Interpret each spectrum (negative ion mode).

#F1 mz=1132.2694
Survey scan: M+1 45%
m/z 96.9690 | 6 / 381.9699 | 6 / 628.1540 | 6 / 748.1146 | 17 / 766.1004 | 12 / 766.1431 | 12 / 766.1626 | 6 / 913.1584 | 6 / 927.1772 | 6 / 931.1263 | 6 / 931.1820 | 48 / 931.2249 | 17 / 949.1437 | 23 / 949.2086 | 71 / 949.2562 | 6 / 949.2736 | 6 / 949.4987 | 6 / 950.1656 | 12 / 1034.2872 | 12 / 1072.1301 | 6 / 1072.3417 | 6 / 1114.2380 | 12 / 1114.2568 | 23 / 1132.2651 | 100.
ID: Neutral losses: H2O to 1114.2568, H3PO4 to 1034.2872. RT 497 s.

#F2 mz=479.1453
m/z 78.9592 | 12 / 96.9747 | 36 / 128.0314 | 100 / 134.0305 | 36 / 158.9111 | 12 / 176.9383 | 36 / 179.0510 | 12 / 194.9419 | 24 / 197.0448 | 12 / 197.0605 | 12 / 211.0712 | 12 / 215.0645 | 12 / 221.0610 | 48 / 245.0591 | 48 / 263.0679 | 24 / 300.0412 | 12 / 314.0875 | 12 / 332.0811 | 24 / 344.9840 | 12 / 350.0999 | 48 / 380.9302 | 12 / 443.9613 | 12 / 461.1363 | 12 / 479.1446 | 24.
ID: Neutral losses: C5H7NO3 to 350.0999. The spectrum may be mixed. RT 489 s.

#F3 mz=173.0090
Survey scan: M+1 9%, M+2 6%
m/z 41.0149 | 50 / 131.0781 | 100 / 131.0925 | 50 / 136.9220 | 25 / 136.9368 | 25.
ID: Ion formula probably C6H5O6-. Much of the strong signal is not assigned to this ion. RT 491 s.

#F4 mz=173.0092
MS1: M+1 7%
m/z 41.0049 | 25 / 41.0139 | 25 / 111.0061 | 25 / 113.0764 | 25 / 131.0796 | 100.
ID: Composition C6H5O6-; not identified further. This ion alone may not settle the call. Much of the strong signal is not assigned to this ion. RT 498 s.

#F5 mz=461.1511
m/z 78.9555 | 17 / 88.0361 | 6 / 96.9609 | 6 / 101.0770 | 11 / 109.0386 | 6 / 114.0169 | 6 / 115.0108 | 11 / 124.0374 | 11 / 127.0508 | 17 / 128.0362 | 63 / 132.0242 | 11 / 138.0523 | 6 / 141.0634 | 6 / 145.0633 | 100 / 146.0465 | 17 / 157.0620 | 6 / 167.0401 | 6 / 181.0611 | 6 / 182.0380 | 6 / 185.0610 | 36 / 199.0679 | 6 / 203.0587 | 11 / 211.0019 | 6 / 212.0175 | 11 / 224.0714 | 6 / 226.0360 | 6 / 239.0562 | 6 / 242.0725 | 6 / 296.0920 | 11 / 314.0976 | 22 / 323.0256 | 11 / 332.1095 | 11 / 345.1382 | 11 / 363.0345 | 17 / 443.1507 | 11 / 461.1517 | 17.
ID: Neutral losses: C5H7NO3 to 332.1095. Low-mass fragments fit 127.0508 C5H7N2O2-. RT 487 s.

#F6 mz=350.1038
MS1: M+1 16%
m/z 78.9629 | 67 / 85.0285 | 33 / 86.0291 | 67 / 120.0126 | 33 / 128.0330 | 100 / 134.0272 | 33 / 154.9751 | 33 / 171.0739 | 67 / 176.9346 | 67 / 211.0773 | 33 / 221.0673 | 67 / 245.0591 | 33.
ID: Composition C12H20N3O7S-; not identified further. A better scan would help confirm this. RT 488 s.

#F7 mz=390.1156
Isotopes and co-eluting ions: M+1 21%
m/z 71.0163 | 6 / 78.9567 | 19 / 78.9654 | 6 / 88.0413 | 13 C3H6NO2- / 96.9705 | 26 / 109.0342 | 6 / 115.0032 | 19 C4H3O4- / 127.0444 | 19 / 128.0346 | 100 C5H6NO3- / 132.0306 | 19 C4H6NO4- / 138.9816 | 6 / 145.0683 | 26 / 146.0465 | 19 C5H8NO4- / 155.0906 | 6 / 176.9252 | 13 / 176.9402 | 19 / 194.0973 | 13 / 194.9458 | 13 / 195.0675 | 6 C10H11O4- (loss of C4H9N3O6) / 199.0598 | 6 / 199.0717 | 13 C8H11N2O4- (loss of C6H9NO6) / 211.0691 | 6 / 215.0645 | 6 / 238.0882 | 32 / 239.0583 | 6 / 243.0594 | 13 / 243.0769 | 13 C13H11N2O3- (loss of CH9NO7) / 256.0931 | 6 C10H14N3O5- (loss of C4H6O5) / 257.0812 | 13 C13H11N3O3-• / 261.0662 | 6 / 274.1048 | 26 C10H16N3O6- (loss of C4H4O4) / 275.0851 | 13 / 291.9670 | 6 / 310.1034 | 6 C13H16N3O6- (loss of CH4O4) / 372.1073 | 6 C14H18N3O9- (loss of H2O).
ID: Tentatively Glu-Glu-Asp, NC(CCC(=O)O)C(=O)NC(CCC(=O)O)C(=O)NC(CC(=O)O)C(=O)O or a related isomer (C14H21N3O10, [M-H]-). RT 489 s.
Chance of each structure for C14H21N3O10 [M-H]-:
- 12% Glu-Glu-Asp, NC(CCC(=O)O)C(=O)NC(CCC(=O)O)C(=O)NC(CC(=O)O)C(=O)O
- 88% none of these

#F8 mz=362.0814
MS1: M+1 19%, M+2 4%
m/z 44.0140 | 8 CH2NO- / 71.0140 | 8 C3H3O2- / 78.9592 | 72 / 87.0553 | 15 C3H7N2O- / 95.0225 | 8 / 96.0085 | 38 C4H2NO2- / 96.9677 | 91 / 111.0180 | 15 / 113.0332 | 47 / 114.0123 | 8 / 115.0047 | 23 C4H3O4- / 131.0475 | 100 C7H5N3-• / 132.0257 | 23 / 141.0617 | 8 / 149.0350 | 8 C7H5N2O2- / 167.0473 | 8 C7H7N2O3- (loss of C5H9NO7) / 168.0294 | 30 C7H6NO4- (loss of C5H10N2O6) / 176.9327 | 8 / 210.0578 | 8 / 210.9936 | 8 / 212.0215 | 15 C8H6NO6- (loss of C4H10N2O4) / 228.0642 | 23 / 344.0815 | 15.
ID: C12H16N3O10-; most likely C12H17N3O10 as [M-H]-. No structure assigned. A better scan would help confirm this. RT 489 s.
Chance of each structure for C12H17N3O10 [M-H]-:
- 37% Asp-Asp-Asp, NC(CC(=O)O)C(=O)NC(CC(=O)O)C(=O)NC(CC(=O)O)C(=O)O
- 63% none of these

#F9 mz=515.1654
m/z 78.9566 | 9 / 96.9705 | 9 / 111.0032 | 9 / 128.0361 | 100 C5H6NO3- / 158.9234 | 9 / 171.0794 | 9 / 176.9327 | 9 / 191.0204 | 18 / 227.0425 | 18 C7H7N4O5- / 239.0713 | 36 C15H11O3- / 245.0613 | 9 / 312.8461 | 9 / 323.0305 | 18 C13H9NO9-• / 328.1444 | 9 / 332.0811 | 9 C9H18NO12- (loss of C11H9N3) / 350.0867 | 18 C16H16NO8- (loss of C4H11N3O4) / 350.1183 | 9 C12H20N3O9- (loss of C8H7NO3) / 400.1753 | 9 C17H26N3O8- (loss of C3HNO4) / 461.1122 | 9 C16H21N4O12- (loss of C4H6) / 497.1313 | 9 / 497.1469 | 18 / 515.1590 | 27 C20H27N4O12- (precursor) / 515.1718 | 18.
ID: C20H27N4O12-; most likely C20H28N4O12 as [M-H]-. No structure assigned. A better scan would help confirm this. RT 489 s.
Chance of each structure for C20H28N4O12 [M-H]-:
- 10% O=C(O)CCC(NC(=O)C(CCC(=O)O)NC(=O)C(CCC(=O)O)NC(=O)C1CCC(=O)N1)C(=O)O (in silico)
- 5% O=C(O)CCC1NC(=O)C(CCC(=O)O)NC(=O)C(CCC(=O)O)NC(=O)C(CCC(=O)O)NC1=O (in silico)
- 85% none of these

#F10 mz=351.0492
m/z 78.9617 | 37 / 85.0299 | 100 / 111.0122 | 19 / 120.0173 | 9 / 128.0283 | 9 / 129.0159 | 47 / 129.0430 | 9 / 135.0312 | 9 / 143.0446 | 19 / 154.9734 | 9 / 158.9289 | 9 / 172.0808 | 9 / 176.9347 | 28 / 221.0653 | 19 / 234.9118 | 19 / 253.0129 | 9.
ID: Ion formula probably C12H16O10P-. Much of the strong signal is not assigned to this ion. RT 487 s.

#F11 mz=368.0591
m/z 41.9989 | 5 CNO- / 64.9538 | 10 / 71.9894 | 5 / 74.0075 | 72 C2H4NS- / 78.9591 | 5 / 86.0226 | 47 / 120.0141 | 10 / 125.0707 | 5 C6H9N2O- / 127.0506 | 5 C5H7N2O2- / 127.0871 | 27 C6H11N2O- / 128.0361 | 100 C5H6NO3- / 151.0521 | 5 C7H7N2O2- / 151.9879 | 20 / 153.0603 | 5 / 169.0673 | 26 C7H11N3S-• / 171.0775 | 79 C7H11N2O3- (loss of C4H7NO4S2) / 185.0436 | 5 / 197.0565 | 5 C8H9N2O4- (loss of C3H9NO3S2) / 203.0424 | 5 / 215.0624 | 8 / 231.0403 | 5 / 249.0566 | 13 C8H13N2O5S- (loss of C3H5NO2S).
ID: Tentatively NC(CCC(=O)NC(CSSCC(N)C(=O)O)C(=O)O)C(=O)O (C11H19N3O7S2, [M-H]-). Class: Carboxylic acids and derivatives. RT 492 s.
Chance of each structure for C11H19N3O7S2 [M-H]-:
- 62% NC(CCC(=O)NC(CSSCC(N)C(=O)O)C(=O)O)C(=O)O
- 5% gamma-glutamylcystine, NC(CCC(=O)C(SSCC(N)C(=O)O)C(N)C(=O)O)C(=O)O
- 33% none of these

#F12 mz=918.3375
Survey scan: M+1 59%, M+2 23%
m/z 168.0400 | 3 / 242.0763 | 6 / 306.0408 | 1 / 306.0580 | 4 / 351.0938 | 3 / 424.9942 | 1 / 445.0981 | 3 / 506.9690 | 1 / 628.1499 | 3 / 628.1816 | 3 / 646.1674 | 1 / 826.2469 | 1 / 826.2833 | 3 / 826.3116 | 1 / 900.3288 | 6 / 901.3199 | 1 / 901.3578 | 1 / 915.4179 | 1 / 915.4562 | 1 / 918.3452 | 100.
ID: Neutral losses: H2O to 900.3288. Low-mass fragments fit 168.0400 C6H6N3O3-. RT 495 s.

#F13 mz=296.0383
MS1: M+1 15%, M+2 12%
m/z 42.0016 | 13 / 74.0026 | 13 / 74.0304 | 13 / 78.9565 | 13 / 78.9665 | 13 / 85.0414 | 25 C3H5N2O- / 96.9704 | 25 / 97.0409 | 13 C4H5N2O- (loss of C4H9NO4S2) / 102.0014 | 13 C3H4NOS- (loss of C5H10N2O4S) / 111.0179 | 38 / 112.0165 | 50 C5H4O3-• / 120.0155 | 100 / 139.9821 | 13 / 143.0544 | 63 C7H11OS- (loss of CH3N3O4S) / 154.9993 | 13 / 175.0200 | 72.
ID: Composition C8H14N3O5S2-; not identified further. Class: Carboxylic acids and derivatives. A better scan would help confirm this. RT 496 s.

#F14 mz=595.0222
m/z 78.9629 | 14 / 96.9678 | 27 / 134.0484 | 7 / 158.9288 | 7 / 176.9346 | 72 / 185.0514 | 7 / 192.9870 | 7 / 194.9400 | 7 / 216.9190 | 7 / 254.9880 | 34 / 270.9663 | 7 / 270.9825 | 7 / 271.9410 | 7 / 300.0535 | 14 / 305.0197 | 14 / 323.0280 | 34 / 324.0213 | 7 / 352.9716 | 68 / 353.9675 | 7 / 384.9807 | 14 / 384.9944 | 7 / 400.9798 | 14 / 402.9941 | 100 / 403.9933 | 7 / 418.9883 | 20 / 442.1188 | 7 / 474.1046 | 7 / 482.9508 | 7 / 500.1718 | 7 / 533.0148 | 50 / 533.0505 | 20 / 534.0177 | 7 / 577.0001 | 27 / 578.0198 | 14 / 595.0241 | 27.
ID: Ion formula probably C15H21N2O19P2-. This ion alone may not settle the call. RT 486 s.

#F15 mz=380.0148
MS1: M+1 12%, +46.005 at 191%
m/z 78.9603 | 100 / 96.9690 | 78 H2O4P- / 145.0986 | 12 / 158.9251 | 26 / 176.9363 | 9 / 180.9890 | 6 / 282.0382 | 74 C8H13NO8P- (loss of H3PO4) / 380.0172 | 6 C8H16NO12P2- (precursor).
ID: Composition C8H16NO12P2-; not identified further. Class: Organooxygen compounds. RT 494 s.

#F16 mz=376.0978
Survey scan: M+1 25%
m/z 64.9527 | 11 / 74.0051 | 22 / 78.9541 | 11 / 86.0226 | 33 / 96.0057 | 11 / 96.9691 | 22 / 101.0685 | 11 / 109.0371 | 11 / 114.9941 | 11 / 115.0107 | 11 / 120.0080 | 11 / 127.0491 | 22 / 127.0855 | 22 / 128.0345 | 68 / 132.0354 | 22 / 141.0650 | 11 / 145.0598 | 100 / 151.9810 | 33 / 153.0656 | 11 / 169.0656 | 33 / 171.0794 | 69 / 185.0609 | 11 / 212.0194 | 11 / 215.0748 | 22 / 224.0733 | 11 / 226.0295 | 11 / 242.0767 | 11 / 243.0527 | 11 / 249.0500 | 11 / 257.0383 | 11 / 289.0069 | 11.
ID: Composition C13H18N3O10-; not identified further. A better scan would help confirm this. RT 491 s.

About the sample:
Sample origin: Homo sapiens
Mass spectrometer: ABI Sciex 6600 TripleTOF
Sample metadata: material: Cultured cells; strain: PLC/PRF/5 (PLC) hepatocellular carcinoma cell line; genotype: wild type; chromatography: HILIC; ACQUITY UPLC BEH Amide (100 x 2.1mm,1.7um)
Title: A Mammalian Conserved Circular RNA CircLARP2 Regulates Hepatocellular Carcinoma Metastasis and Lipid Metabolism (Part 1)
